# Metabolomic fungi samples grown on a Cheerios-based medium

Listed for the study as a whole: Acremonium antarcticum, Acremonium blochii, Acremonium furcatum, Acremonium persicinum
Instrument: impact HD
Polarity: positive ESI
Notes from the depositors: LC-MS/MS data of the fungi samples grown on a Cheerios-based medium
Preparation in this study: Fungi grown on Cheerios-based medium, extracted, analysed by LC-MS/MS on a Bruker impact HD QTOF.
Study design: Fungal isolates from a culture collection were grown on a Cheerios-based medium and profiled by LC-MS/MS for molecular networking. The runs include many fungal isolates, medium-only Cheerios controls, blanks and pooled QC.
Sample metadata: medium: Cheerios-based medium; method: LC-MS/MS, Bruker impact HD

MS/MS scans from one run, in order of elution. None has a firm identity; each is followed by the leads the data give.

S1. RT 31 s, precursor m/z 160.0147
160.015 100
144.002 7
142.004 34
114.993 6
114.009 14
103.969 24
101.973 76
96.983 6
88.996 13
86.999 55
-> Reads as calcium adduct ion (CaC3H8N2O3+).

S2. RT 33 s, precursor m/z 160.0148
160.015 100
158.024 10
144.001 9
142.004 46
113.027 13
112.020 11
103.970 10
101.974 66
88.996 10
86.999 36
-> Reads as calcium adduct ion (CaC3H8N2O3+).

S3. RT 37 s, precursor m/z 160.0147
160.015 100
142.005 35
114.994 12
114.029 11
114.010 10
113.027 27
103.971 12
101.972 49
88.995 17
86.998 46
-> Reads as calcium adduct ion (CaC3H8N2O3+).

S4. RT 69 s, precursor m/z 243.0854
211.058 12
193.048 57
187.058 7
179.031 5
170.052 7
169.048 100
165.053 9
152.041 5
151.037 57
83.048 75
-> C11H15O6+; most likely C11H14O6 as [M+H]+. No structure assigned.
Peak assignments: m/z 83.048 C5H7O+ loss of C6H8O5 | m/z 151.037 C8H7O3+ loss of C3H8O3 | m/z 165.053 C9H9O3+ loss of C2H6O3 | m/z 193.048 C10H9O4+ loss of CH6O2 | m/z 211.058 C10H11O5+ loss of CH4O

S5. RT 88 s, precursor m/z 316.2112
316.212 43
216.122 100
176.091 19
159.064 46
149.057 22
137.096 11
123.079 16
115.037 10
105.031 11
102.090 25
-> Tentatively COC(=O)CCC(=O)OCCN1C(C)(C)CC(O)CC1(C)C (C16H29NO5, [M+H]+).
Chance of each structure for C16H29NO5 [M+H]+: COC(=O)CCC(=O)OCCN1C(C)(C)CC(O)CC1(C)C: 52% | C=C(CC(=O)OC)OOCCN1C(C)(C)CC(O)CC1(C)C: 6% | COC(=O)CCC(=O)OCCN1C(C)(C)CCC(O)C1(C)C: 3% | not listed: 39%
Peak assignments: m/z 123.079 C8H11O+ loss of C8H19NO4 | m/z 137.096 C9H13O+ loss of C7H17NO4 | m/z 159.064 C7H11O4+ loss of C9H19NO | m/z 176.091 C7H14NO4+ loss of C9H16O | m/z 216.122 C10H18NO4+ loss of C6H12O | m/z 316.212 precursor

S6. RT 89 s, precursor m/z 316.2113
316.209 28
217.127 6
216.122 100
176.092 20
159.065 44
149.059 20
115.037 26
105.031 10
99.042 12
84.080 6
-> Tentatively COC(=O)CCC(=O)OCCN1C(C)(C)CC(O)CC1(C)C (C16H29NO5, [M+H]+).
Chance of each structure for C16H29NO5 [M+H]+: COC(=O)CCC(=O)OCCN1C(C)(C)CC(O)CC1(C)C: 53% | C=C(CC(=O)OC)OOCCN1C(C)(C)CC(O)CC1(C)C: 6% | COC(=O)CCC(=O)OCCN1C(C)(C)CCC(O)C1(C)C: 3% | not listed: 38%
Peak assignments: m/z 84.080 C5H10N+ | m/z 149.059 C9H9O2+ loss of C7H21NO3 | m/z 159.065 C7H11O4+ loss of C9H19NO | m/z 176.092 C7H14NO4+ loss of C9H16O | m/z 216.122 C10H18NO4+ loss of C6H12O | m/z 316.209 precursor

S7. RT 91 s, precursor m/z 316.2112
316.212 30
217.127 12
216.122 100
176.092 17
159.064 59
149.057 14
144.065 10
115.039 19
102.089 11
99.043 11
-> Tentatively COC(=O)CCC(=O)OCCN1C(C)(C)CC(O)CC1(C)C (C16H29NO5, [M+H]+).
Chance of each structure for C16H29NO5 [M+H]+: COC(=O)CCC(=O)OCCN1C(C)(C)CC(O)CC1(C)C: 52% | C=C(CC(=O)OC)OOCCN1C(C)(C)CC(O)CC1(C)C: 6% | COC(=O)CCC(=O)OCCN1C(C)(C)CCC(O)C1(C)C: 3% | not listed: 39%
Peak assignments: m/z 99.043 C5H7O2+ | m/z 115.039 C5H7O3+ | m/z 144.065 C6H10NO3+ loss of C10H20O2 | m/z 159.064 C7H11O4+ loss of C9H19NO | m/z 176.092 C7H14NO4+ loss of C9H16O | m/z 216.122 C10H18NO4+ loss of C6H12O | m/z 316.212 precursor

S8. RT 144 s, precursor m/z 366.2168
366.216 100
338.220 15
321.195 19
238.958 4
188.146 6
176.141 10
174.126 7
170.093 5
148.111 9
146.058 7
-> Best ion formula, uncertain: C22H28N3O2+.
Peak assignments: m/z 148.111 C10H14N+ | m/z 170.093 C7H12N3O2+ loss of C15H16 | m/z 176.141 C12H18N+ loss of C10H10N2O2 | m/z 321.195 C21H25N2O+ loss of CH3NO | m/z 338.220 C21H28N3O+ loss of CO | m/z 366.216 precursor

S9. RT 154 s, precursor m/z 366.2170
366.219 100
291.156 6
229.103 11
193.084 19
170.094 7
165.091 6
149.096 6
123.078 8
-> C22H28N3O2+; most likely C22H27N3O2 as [M+H]+. No structure assigned. A better scan would help confirm this.
Peak assignments: m/z 149.096 C10H13O+ | m/z 165.091 C10H13O2+ | m/z 366.219 precursor

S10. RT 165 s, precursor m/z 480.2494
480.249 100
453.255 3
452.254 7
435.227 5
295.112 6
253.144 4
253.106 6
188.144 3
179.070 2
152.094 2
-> Precursor loses CO to 452.254, CH3NO to 435.227. Candidate ion formulas, none certain: C27H34N3O5+ (84% of fragment height).

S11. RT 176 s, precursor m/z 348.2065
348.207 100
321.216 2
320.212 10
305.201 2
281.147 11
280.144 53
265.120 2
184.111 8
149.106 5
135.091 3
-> Best ion formula, uncertain: C22H26N3O+.
Peak assignments: m/z 135.091 C8H11N2+ | m/z 149.106 C9H13N2+ loss of C13H13NO | m/z 184.111 C13H14N+ loss of C9H12N2O | m/z 280.144 C17H18N3O+ loss of C5H8 | m/z 320.212 C21H26N3+ loss of CO | m/z 348.207 precursor

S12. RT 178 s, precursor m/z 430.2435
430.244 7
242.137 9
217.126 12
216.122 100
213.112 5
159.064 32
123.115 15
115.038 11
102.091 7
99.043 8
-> Likely COC(=O)CCC(=O)OCCN1C(C)(C)CC(OC(=O)CCC(=O)OC)CC1(C)C (C21H35NO8, [M+H]+). Likely class: Carboxylic acids and derivatives.
Chance of each structure for C21H35NO8 [M+H]+: COC(=O)CCC(=O)OCCN1C(C)(C)CC(OC(=O)CCC(=O)OC)CC1(C)C: 78% | not listed: 22%
Peak assignments: m/z 99.043 C5H7O2+ | m/z 102.091 C5H12NO+ | m/z 115.038 C5H7O3+ (*C(=O)CCC(=O)OC) | m/z 123.115 C9H15+ | m/z 159.064 C7H11O4+ (*CCOC(=O)CCC(=O)OC) | m/z 213.112 C11H17O4+ | m/z 216.122 C10H18NO4+ | m/z 242.137 C12H20NO4+ loss of C9H16O4 | m/z 430.244 precursor

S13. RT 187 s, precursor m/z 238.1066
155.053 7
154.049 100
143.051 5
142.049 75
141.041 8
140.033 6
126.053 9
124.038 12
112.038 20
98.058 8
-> C12H16NO4+; most likely C12H15NO4 as [M+H]+. No structure assigned. Likely class: Pyridines and derivatives.
Chance of each structure for C12H15NO4 [M+H]+: Isoflavipucine, Cc1cc2c(c(O)n1)OC(C(=O)CC(C)C)O2: 21% | CC1=CC(=O)C2(OC2C(=O)CC(C)C)C(=O)N1: 12% | not listed: 67%
Peak assignments: m/z 112.038 C5H6NO2+ loss of C7H10O2 | m/z 124.038 C6H6NO2+ loss of C6H10O2 | m/z 126.053 C6H8NO2+ loss of C6H8O2 | m/z 140.033 C6H6NO3+ loss of C6H10O | m/z 142.049 C6H8NO3+ loss of C6H8O | m/z 154.049 C7H8NO3+ loss of C5H8O

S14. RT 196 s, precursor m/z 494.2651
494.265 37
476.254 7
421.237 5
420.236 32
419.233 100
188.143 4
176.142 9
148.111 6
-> Tentatively Paraherquamide, CN1C(=O)C23CC4C1(CN2CCC3(C)O)CC1(C(O)=Nc2c1ccc1c2OC=CC(C)(C)O1)C4(C)C (C28H35N3O5, [M+H]+). Likely class: Azaspirodecane derivatives.
Chance of each structure for C28H35N3O5 [M+H]+: Paraherquamide, CN1C(=O)C23CC4C1(CN2CCC3(C)O)CC1(C(O)=Nc2c1ccc1c2OC=CC(C)(C)O1)C4(C)C: 59% | CN1C(=O)C23CCCCN2C(O)C12CC1(C(=O)Nc4c1ccc1c4OC=CC(C)(C)O1)C(C)(C)C2C3: 7% | Mangrovamide B, CC1CC23CC4C(CC5(C(=O)Nc6c5ccc5c6C(=O)CC(C)(C)O5)C4(C)C)(C[N+]2([O-])C1)N(C)C3=O: 5% | Mangrovamide E, CC1CN2C(O)C34CC5(C(=O)Nc6c5ccc5c6C(=O)CC(C)(C)O5)C(C)(C)C3CC2(C1)C(=O)N4C: 4% | not listed: 25%
Peak assignments: m/z 148.111 C10H14N+ | m/z 176.142 C12H18N+ | m/z 419.233 C26H31N2O3+ loss of C2H5NO2 | m/z 476.254 C28H34N3O4+ loss of H2O | m/z 494.265 precursor

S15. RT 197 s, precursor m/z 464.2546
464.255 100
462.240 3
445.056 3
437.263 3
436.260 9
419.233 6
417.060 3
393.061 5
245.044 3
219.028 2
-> Best ion formula, uncertain: C27H34N3O4+.

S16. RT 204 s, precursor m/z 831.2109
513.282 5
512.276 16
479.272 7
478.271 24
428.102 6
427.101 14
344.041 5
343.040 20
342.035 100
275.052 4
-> C40H40NaO18+; most likely C20H20O9 as [2M+Na]+. No structure assigned. Another ion of the same compound would help confirm this.

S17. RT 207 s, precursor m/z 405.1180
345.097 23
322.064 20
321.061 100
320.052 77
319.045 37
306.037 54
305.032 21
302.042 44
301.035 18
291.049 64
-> Tentatively Sculezonone B, COc1c(O)c2c3c(c(O)c(O)c(C)c3c1O)C(=O)C(O)(C(C)(C)C(C)=O)C2=O or a related isomer (C20H20O9, [M+H]+).
Chance of each structure for C20H20O9 [M+H]+: Sculezonone B, COc1c(O)c2c3c(c(O)c(O)c(C)c3c1O)C(=O)C(O)(C(C)(C)C(C)=O)C2=O: 32% | COc1c(O)c2c3c(c(C)c(O)c(O)c3c1O)C(=O)C(O)(C(C)(C)C(C)=O)C2=O (in silico): 3% | not listed: 65%
Peak assignments: m/z 291.049 C14H11O7+ loss of C6H10O2 | m/z 301.035 C15H9O7+ loss of C5H12O2 | m/z 319.045 C15H11O8+ loss of C5H10O | m/z 321.061 C15H13O8+ loss of C5H8O | m/z 345.097 C18H17O7+ loss of C2H4O2

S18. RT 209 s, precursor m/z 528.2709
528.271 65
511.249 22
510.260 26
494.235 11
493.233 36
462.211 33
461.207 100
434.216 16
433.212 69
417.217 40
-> Precursor loses H2O to 510.260, H2O + NH3 to 493.233. Candidate ion formulas, none certain: C28H38N3O7+ (87% of fragment height).

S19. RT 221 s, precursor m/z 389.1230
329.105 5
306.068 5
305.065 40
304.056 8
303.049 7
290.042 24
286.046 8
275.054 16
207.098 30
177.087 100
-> Composition C20H21O8+; not identified further. A better scan would help confirm this. Some main peaks are unassigned, so the spectrum may be mixed.

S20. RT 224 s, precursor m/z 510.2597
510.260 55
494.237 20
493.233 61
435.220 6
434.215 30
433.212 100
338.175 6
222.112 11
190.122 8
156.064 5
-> Best ion formula, uncertain: C28H36N3O6+.
Peak assignments: m/z 156.064 C7H10NO3+ | m/z 190.122 C12H16NO+ | m/z 222.112 C12H16NO3+ | m/z 338.175 C21H24NO3+ loss of C7H12N2O3 | m/z 433.212 C26H29N2O4+ loss of C2H7NO2 | m/z 493.233 C28H33N2O6+ loss of NH3 | m/z 510.260 precursor

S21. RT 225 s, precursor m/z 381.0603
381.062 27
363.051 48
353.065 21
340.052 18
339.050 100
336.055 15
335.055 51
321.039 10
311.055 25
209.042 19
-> C20H13O8+; most likely C20H12O8 as [M+H]+. No structure assigned.
Peak assignments: m/z 311.055 C17H11O6+ loss of C3H2O2 | m/z 335.055 C19H11O6+ loss of CH2O2 | m/z 339.050 C18H11O7+ loss of C2H2O | m/z 353.065 C19H13O7+ loss of CO | m/z 363.051 C20H11O7+ loss of H2O | m/z 381.062 precursor

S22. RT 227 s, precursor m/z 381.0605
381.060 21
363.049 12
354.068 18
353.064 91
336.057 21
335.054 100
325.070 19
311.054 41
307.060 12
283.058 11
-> C20H13O8+; most likely C20H12O8 as [M+H]+. No structure assigned.
Peak assignments: m/z 283.058 C16H11O5+ loss of C4H2O3 | m/z 307.060 C18H11O5+ loss of C2H2O3 | m/z 311.054 C17H11O6+ loss of C3H2O2 | m/z 325.070 C18H13O6+ loss of C2O2 | m/z 335.054 C19H11O6+ loss of CH2O2 | m/z 353.064 C19H13O7+ loss of CO | m/z 363.049 C20H11O7+ loss of H2O | m/z 381.060 precursor

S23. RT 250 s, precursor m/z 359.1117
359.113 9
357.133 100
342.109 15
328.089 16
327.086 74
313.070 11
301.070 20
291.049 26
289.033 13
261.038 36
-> C19H19O7+; most likely C19H18O7 as [M+H]+. No structure assigned.
Peak assignments: m/z 261.038 C13H9O6+ loss of C6H10O | m/z 289.033 C14H9O7+ loss of C5H10 | m/z 291.049 C14H11O7+ loss of C5H8 | m/z 301.070 C16H13O6+ loss of C3H6O | m/z 313.070 C17H13O6+ loss of C2H6O | m/z 327.086 C18H15O6+ loss of CH4O | m/z 359.113 precursor

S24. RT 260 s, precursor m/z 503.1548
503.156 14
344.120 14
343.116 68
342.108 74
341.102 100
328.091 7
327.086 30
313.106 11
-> Best ion formula, uncertain: C25H27O11+.
Peak assignments: m/z 313.106 C18H17O5+ loss of C7H10O6 | m/z 327.086 C18H15O6+ loss of C7H12O5 | m/z 341.102 C19H17O6+ loss of C6H10O5 | m/z 343.116 C19H19O6+ loss of C6H8O5 | m/z 503.156 precursor

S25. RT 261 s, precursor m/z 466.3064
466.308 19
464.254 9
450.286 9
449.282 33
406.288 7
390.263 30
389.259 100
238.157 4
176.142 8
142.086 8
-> Best ion formula, uncertain: C28H40N3O3+.
Peak assignments: m/z 142.086 C7H12NO2+ | m/z 176.142 C12H18N+ | m/z 389.259 C26H33N2O+ loss of C2H7NO2 | m/z 406.288 C26H36N3O+ loss of C2H4O2 | m/z 449.282 C28H37N2O3+ loss of NH3 | m/z 466.308 precursor

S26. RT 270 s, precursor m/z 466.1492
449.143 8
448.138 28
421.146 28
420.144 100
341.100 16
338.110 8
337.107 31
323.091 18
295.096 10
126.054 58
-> C25H24NO8+; most likely C25H23NO8 as [M+H]+. No structure assigned.
Peak assignments: m/z 126.054 C6H8NO2+ | m/z 295.096 C18H15O4+ loss of C7H9NO4 | m/z 323.091 C19H15O5+ loss of C6H9NO3 | m/z 337.107 C20H17O5+ loss of C5H7NO3 | m/z 341.100 C19H17O6+ loss of C6H7NO2 | m/z 420.144 C24H22NO6+ loss of CH2O2 | m/z 448.138 C25H22NO7+ loss of H2O

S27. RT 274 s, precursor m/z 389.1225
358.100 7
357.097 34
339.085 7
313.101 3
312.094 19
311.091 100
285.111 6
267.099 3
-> C20H21O8+; most likely C20H20O8 as [M+H]+. No structure assigned.
Peak assignments: m/z 285.111 C17H17O4+ loss of C3H4O4 | m/z 311.091 C18H15O5+ loss of C2H6O3 | m/z 339.085 C19H15O6+ loss of CH6O2 | m/z 357.097 C19H17O7+ loss of CH4O

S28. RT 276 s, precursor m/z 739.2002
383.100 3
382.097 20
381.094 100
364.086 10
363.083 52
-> Candidate ion formulas, none certain: C38H36NaO14+ (100% of fragment height).

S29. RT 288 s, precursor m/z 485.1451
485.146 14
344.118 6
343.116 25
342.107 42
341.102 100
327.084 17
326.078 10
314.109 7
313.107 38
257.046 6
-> Best ion formula, uncertain: C25H25O10+.
Peak assignments: m/z 313.107 C18H17O5+ loss of C7H8O5 | m/z 327.084 C18H15O6+ loss of C7H10O4 | m/z 341.102 C19H17O6+ loss of C6H8O4 | m/z 343.116 C19H19O6+ loss of C6H6O4 | m/z 485.146 precursor

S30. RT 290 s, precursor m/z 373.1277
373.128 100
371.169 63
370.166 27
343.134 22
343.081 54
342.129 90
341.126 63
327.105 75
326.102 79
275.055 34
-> Composition C20H21O7+; not identified further. A better scan would help confirm this. Some main peaks are unassigned, so the spectrum may be mixed.

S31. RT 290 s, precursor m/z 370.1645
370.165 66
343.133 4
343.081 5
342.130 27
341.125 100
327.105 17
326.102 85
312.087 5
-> C21H24NO5+; most likely C21H23NO5 as [M+H]+. No structure assigned.
Peak assignments: m/z 312.087 C17H14NO5+ loss of C4H10 | m/z 326.102 C18H16NO5+ loss of C3H8 | m/z 370.165 precursor

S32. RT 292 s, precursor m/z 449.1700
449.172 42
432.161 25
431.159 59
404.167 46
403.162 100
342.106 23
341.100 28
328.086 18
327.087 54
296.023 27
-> Best ion formula, uncertain: C25H25N2O6+.
Peak assignments: m/z 327.087 C18H15O6+ loss of C7H10N2 | m/z 341.100 C19H17O6+ loss of C6H8N2 | m/z 403.162 C24H23N2O4+ loss of CH2O2 | m/z 431.159 C25H23N2O5+ loss of H2O | m/z 449.172 precursor

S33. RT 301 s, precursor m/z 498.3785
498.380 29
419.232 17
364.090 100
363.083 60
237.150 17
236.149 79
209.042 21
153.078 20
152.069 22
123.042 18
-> Best ion formula, uncertain: C28H52NO6+. Some main peaks are unassigned, so the spectrum may be mixed.

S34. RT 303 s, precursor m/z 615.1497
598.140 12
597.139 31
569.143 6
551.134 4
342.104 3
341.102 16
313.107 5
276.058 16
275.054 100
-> Precursor loses H2O to 597.139. Candidate ion formulas, none certain: C31H31BrF3N2O3+ (100% of fragment height); C25H28FN2O15+ (98% of fragment height); C31H28NaO12+ (95% of fragment height).
